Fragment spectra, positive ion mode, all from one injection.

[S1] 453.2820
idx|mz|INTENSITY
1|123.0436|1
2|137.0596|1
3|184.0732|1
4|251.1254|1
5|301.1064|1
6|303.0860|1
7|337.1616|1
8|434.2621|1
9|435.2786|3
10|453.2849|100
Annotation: Small ions: 137.0596 C8H9O2+, 123.0436 C7H7O2+. tR 236 s.

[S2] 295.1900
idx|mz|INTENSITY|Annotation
1|95.0854|42|C7H11+
2|99.0440|48|C5H7O2+ (loss of C12H20O2)
3|125.0959|42|C8H13O+ (loss of C9H14O3)
4|151.0388|46|C8H7O3+ (loss of C9H20O)
5|153.0907|45|C9H13O2+ (loss of C8H14O2)
6|167.1065|44|C10H15O2+ (loss of C7H12O2)
7|209.1169|71|C12H17O3+ (loss of C5H10O)
8|249.1091|49|
9|277.1792|64|C17H25O3+ (loss of H2O)
10|295.1880|100|C17H27O4+ precursor
Annotation: C17H27O4+; most likely C17H26O4 as [M+H]+. No structure assigned. tR 237 s.

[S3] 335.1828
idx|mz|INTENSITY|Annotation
1|95.0854|2|C7H11+
2|99.0440|3|C5H7O2+
3|107.0853|2|C8H11+
4|109.0646|2|C7H9O+
5|123.0802|2|C8H11O+
6|125.0958|2|C8H13O+
7|151.0388|3|C8H7O3+ (loss of C9H21NaO2)
8|289.1400|2|C15H22NaO4+ (loss of C2H6O)
9|317.1723|3|C17H26NaO4+ (loss of H2O)
10|335.1820|100|C17H28NaO5+ precursor
Annotation: C17H28NaO5+; most likely C17H28O5 as [M+Na]+. No structure assigned. tR 237 s.

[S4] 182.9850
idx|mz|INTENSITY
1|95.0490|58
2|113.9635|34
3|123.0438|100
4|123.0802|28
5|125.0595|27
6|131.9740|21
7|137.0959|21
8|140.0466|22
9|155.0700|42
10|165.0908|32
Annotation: Probably not a sample metabolite as such: iron adduct ion, FeC5H7N2O2+. This scan alone may not settle the call. tR 238 s.

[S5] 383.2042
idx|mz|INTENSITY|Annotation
1|99.0440|12|C5H7O2+
2|123.0415|55|C5H8NaO2+
3|167.0679|12|C7H12NaO3+
4|209.1152|6|C10H18NaO3+ (loss of C8H14O4)
5|225.1099|6|C10H18NaO4+ (loss of C8H14O3)
6|249.1460|6|C13H22NaO3+ (loss of C5H10O4)
7|251.1249|23|C12H20NaO4+ (loss of C6H12O3)
8|267.1200|10|C12H20NaO5+ (loss of C6H12O2)
9|365.1935|11|C18H30NaO6+ (loss of H2O)
10|383.2030|100|C18H32NaO7+ precursor
Annotation: Tentative composition C18H32NaO7+. tR 239 s.

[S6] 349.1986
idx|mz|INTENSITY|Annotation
1|85.0647|1|C5H9O+
2|99.0439|2|C5H7O2+
3|109.0646|1|C7H9O+
4|123.0803|1|C8H11O+
5|135.0802|1|C9H11O+
6|165.0907|1|C10H13O2+ (loss of C8H17NaO3)
7|183.1013|1|C10H15O3+ (loss of C8H15NaO2)
8|291.1564|1|C15H24NaO4+ (loss of C3H6O)
9|331.1890|2|
10|349.1981|100|C18H30NaO5+ precursor
Annotation: Tentative composition C18H30NaO5+. This scan alone may not settle the call. tR 239 s.

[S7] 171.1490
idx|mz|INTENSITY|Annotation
1|72.0443|31|C3H6NO+ (loss of C6H13N)
2|83.0854|10|C6H11+ (loss of C3H8N2O)
3|89.0708|63|C3H9N2O+ (loss of C6H10)
4|97.0075|17|
5|120.0234|11|
6|130.0078|15|
7|130.0497|16|
8|148.0182|34|
9|148.9768|19|
10|171.1489|100|C9H19N2O+ precursor
Annotation: [M+H]+ of C9H18N2O; a weak lead is 3-Cyclohexyl-1,1-dimethylurea, CN(C)C(=O)NC1CCCCC1 or something close to it. tR 240 s.
Chance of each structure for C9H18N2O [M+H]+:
- 3-Cyclohexyl-1,1-dimethylurea, CN(C)C(=O)NC1CCCCC1, p=0.47
- not listed, p=0.53

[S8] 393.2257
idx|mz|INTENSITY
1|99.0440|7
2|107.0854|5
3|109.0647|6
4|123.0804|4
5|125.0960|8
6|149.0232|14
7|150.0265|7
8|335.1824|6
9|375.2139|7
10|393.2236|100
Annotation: Small ions: 125.0960 C8H13O+, 123.0804 C8H11O+, 109.0647 C7H9O+, 107.0854 C8H11+, 99.0440 C5H7O2+. tR 240 s.

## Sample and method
Source given for the study: built environment
Mass spectrometer: Q Exactive
Setting: teaching building
Material: metal surface swab
Surface location: door_handle_labOrOffice
Method: C18 positive ESI Q Exactive Plus
Extract: 50% ethanol
Dataset: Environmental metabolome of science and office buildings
